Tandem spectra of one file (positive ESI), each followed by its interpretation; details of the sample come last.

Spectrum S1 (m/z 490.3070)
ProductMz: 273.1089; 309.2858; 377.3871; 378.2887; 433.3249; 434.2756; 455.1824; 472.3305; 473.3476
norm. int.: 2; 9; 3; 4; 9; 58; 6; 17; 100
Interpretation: Best ion formula, uncertain: C28H45NO4P+. Another ion of the same compound would help confirm this. Some main peaks are unassigned, so the spectrum may be mixed. Retention time: 29.6 min.

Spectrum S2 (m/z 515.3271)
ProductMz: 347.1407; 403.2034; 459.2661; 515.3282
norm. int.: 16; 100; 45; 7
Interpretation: Ion C31H48O4P+, likely [M+H]+ of C31H47O4P; structure open. Retention time: 30.0 min.
Peaks: 347.1407 C19H24O4P+ | 403.2034 C23H32O4P+ | 459.2661 C27H40O4P+ (C4H8 lost) | 515.3282 C31H48O4P+ precursor

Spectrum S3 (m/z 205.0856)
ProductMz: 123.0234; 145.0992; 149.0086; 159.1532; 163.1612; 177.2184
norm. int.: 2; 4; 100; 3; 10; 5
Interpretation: Best ion formula, uncertain: C12H13O3+. A better scan would help confirm this. Some main peaks are unassigned, so the spectrum may be mixed. Retention time: 30.1 min.

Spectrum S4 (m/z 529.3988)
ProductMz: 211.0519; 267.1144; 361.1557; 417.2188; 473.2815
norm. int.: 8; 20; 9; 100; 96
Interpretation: Best ion formula, uncertain: C32H53N2O4+. Another ion of the same compound would help confirm this. Some main peaks are unassigned, so the spectrum may be mixed. Retention time: 30.1 min.

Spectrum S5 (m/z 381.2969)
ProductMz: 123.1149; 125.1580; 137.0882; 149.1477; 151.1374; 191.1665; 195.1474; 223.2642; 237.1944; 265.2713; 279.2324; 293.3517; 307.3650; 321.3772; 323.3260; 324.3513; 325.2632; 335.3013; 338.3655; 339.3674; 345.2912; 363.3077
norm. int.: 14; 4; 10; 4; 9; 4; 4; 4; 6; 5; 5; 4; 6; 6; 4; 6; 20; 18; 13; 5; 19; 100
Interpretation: Best ion formula, uncertain: C21H42NaO4+. A better scan would help confirm this. Some main peaks are unassigned, so the spectrum may be mixed. Retention time: 30.1 min.

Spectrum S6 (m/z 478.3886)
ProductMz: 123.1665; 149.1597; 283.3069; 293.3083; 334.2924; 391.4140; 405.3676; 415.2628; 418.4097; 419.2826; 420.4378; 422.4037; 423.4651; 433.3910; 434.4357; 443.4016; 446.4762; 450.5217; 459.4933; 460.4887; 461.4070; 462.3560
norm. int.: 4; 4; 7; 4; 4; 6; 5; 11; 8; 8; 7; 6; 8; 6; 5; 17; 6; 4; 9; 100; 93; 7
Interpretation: The ion is C29H52NO4+. A better scan would help confirm this. Some main peaks are unassigned, so the spectrum may be mixed. Retention time: 30.2 min.

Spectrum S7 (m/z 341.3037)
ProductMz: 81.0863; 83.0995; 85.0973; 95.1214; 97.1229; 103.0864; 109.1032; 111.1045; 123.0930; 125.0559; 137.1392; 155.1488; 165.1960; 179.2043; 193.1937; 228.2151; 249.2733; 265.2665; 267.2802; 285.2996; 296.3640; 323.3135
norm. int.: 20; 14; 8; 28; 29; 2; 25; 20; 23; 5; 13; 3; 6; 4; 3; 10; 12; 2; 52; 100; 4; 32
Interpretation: Best ion formula, uncertain: C21H41O3+. A better scan would help confirm this. Some main peaks are unassigned, so the spectrum may be mixed. Retention time: 30.4 min.

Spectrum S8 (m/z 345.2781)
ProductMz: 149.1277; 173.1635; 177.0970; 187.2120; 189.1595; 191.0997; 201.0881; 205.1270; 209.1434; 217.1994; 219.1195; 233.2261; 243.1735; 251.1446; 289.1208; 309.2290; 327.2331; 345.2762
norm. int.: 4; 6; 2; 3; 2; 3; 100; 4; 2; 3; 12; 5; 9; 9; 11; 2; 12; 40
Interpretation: The ion is C23H37O2+. A better scan would help confirm this. Some main peaks are unassigned, so the spectrum may be mixed. Retention time: 30.5 min.

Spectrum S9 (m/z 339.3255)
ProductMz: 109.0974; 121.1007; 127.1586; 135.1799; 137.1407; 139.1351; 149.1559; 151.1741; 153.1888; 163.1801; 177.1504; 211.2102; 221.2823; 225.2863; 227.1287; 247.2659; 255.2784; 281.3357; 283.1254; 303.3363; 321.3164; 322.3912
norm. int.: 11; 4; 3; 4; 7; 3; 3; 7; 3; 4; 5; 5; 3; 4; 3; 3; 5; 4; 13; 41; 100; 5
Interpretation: Probably FA 22:1, C22H42O2, as [M+H]+. Retention time: 30.7 min.
Peaks: 121.1007 C9H13+ | 321.3164 C22H41O+ (H2O lost)

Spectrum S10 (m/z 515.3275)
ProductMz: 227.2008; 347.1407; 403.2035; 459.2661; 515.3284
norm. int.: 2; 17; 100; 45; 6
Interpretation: Ion C31H48O4P+, likely [M+H]+ of C31H47O4P; structure open. Retention time: 31.0 min.
Peaks: 347.1407 C19H24O4P+ | 403.2035 C23H32O4P+ | 459.2661 C27H40O4P+ (C4H8 lost) | 515.3284 C31H48O4P+ precursor

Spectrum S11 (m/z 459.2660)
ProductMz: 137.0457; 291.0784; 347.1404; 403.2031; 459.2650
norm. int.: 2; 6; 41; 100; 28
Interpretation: Best ion formula, uncertain: C27H40O4P+. Retention time: 31.0 min.
Peaks: 291.0784 C15H16O4P+ | 347.1404 C19H24O4P+ | 403.2031 C23H32O4P+ (C4H8 lost) | 459.2650 C27H40O4P+ precursor

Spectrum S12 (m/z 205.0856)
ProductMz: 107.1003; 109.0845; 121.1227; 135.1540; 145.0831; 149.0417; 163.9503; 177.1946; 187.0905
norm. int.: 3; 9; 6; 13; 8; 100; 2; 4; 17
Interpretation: Best ion formula, uncertain: C12H13O3+. A better scan would help confirm this. Some main peaks are unassigned, so the spectrum may be mixed. Retention time: 31.1 min.

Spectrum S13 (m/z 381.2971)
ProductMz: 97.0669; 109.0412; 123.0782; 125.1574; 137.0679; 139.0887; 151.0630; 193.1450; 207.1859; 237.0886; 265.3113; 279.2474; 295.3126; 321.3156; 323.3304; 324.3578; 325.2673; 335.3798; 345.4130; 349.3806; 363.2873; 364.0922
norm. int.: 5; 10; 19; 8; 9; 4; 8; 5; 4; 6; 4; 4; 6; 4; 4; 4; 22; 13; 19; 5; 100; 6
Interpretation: Best ion formula, uncertain: C21H42NaO4+. A better scan would help confirm this. Retention time: 31.2 min.
Peaks: 123.0782 C6H12NaO+ | 363.2873 C21H40NaO3+ (H2O lost)

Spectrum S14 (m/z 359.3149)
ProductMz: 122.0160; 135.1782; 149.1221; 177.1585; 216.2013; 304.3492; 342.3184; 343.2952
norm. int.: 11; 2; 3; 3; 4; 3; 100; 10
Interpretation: Best ion formula, uncertain: C21H43O4+. Retention time: 31.6 min.

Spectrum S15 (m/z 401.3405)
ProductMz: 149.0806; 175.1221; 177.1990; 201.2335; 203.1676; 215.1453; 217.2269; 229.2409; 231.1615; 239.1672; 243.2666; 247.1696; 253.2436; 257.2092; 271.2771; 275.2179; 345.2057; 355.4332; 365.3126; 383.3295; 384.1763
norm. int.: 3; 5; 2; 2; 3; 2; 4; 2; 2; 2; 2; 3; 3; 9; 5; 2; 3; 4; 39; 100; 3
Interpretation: Ion C27H45O2+, likely [M+H]+ of C27H44O2; structure open. Class: Steroids and steroid derivatives. Retention time: 31.6 min.
Peaks: 383.3295 C27H43O+ (H2O lost)
Ranked candidates for C27H44O2 [M+H]+: Cholesta-5,7-diene-1,3-diol, CC(C)CCCC(C)C1CCC2C3=CC=C4CC(O)CC(O)C4(C)C3CCC21C: 0.06 | cholesta-5,7-dien-3beta,24S-diol, CC(C)C(O)CCC(C)C1CCC2C3=CC=C4CC(O)CCC4(C)C3CCC21C: 0.06 | cholesta-5,7-dien-3beta,25-diol, CC(CCCC(C)(C)O)C1CCC2C3=CC=C4CC(O)CCC4(C)C3CCC21C: 0.05 | cholesta-5,7-dien-3beta,4beta-diol, CC(C)CCCC(C)C1CCC2C3=CC=C4C(O)C(O)CCC4(C)C3CCC21C: 0.05 | Colestolone, CC(C)CCCC(C)C1CC(=O)C2=C3CCC4CC(O)CCC4(C)C3CCC21C: 0.05 | none of these: 0.73

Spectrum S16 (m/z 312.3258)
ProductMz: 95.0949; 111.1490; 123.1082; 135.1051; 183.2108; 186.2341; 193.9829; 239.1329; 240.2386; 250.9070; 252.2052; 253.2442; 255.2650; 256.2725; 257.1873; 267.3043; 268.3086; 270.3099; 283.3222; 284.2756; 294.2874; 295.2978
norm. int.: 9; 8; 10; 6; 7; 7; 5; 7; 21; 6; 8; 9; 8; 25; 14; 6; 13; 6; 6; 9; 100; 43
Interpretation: Best ion formula, uncertain: C20H42NO+. Retention time: 31.7 min.

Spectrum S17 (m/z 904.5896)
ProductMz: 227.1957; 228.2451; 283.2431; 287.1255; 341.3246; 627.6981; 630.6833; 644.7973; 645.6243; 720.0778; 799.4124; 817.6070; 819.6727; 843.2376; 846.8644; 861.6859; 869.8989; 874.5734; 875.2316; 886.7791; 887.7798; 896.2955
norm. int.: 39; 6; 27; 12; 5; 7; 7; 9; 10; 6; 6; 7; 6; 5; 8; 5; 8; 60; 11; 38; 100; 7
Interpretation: Best ion formula, uncertain: C47H87NO13P+. Some main peaks are unassigned, so the spectrum may be mixed. Retention time: 31.8 min.

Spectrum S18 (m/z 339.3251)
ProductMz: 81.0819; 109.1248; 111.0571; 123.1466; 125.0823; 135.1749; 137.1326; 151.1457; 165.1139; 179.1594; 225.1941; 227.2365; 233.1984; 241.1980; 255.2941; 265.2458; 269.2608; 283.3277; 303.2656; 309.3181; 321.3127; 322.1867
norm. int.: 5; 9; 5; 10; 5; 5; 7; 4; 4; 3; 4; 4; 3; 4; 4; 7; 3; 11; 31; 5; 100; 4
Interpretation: Best ion formula, uncertain: C22H43O2+. Retention time: 31.8 min.

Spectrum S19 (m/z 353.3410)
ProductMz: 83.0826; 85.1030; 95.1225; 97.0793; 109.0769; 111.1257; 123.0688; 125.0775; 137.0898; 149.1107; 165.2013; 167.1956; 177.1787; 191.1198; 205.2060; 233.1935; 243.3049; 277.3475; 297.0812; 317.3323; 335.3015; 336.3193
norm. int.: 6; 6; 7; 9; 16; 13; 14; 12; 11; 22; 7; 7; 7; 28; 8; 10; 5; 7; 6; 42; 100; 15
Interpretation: The ion is C23H45O2+. A better scan would help confirm this. Some main peaks are unassigned, so the spectrum may be mixed. Retention time: 32.0 min.

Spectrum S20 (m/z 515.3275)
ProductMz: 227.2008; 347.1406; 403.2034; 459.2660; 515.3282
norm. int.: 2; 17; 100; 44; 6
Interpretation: Ion C31H48O4P+, likely [M+H]+ of C31H47O4P; structure open. Retention time: 32.1 min.
Peaks: 347.1406 C19H24O4P+ | 403.2034 C23H32O4P+ | 459.2660 C27H40O4P+ (C4H8 lost) | 515.3282 C31H48O4P+ precursor

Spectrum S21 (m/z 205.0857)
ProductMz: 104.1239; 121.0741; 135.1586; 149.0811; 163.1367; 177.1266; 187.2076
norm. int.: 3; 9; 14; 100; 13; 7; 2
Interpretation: Best ion formula, uncertain: C12H13O3+. A better scan would help confirm this. Some main peaks are unassigned, so the spectrum may be mixed. Retention time: 32.3 min.

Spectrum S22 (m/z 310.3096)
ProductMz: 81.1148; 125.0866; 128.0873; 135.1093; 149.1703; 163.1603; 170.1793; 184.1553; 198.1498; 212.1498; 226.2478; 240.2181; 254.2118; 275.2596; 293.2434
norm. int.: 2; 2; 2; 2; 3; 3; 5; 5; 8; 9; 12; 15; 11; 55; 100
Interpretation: Best ion formula, uncertain: C20H40NO+. Some main peaks are unassigned, so the spectrum may be mixed. Retention time: 32.3 min.

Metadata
Organism or sample type: Homo sapiens
Instrument: LTQ Orbitrap Velos
Sample metadata: material: primary human microvascular endothelial cells; extract: MPLEx chloroform phase (lipids); method: lipidomics, positive mode, HSS T3 column, LTQ Orbitrap Velos; treatment: icMERS-CoV infection; time: 24 h
Study: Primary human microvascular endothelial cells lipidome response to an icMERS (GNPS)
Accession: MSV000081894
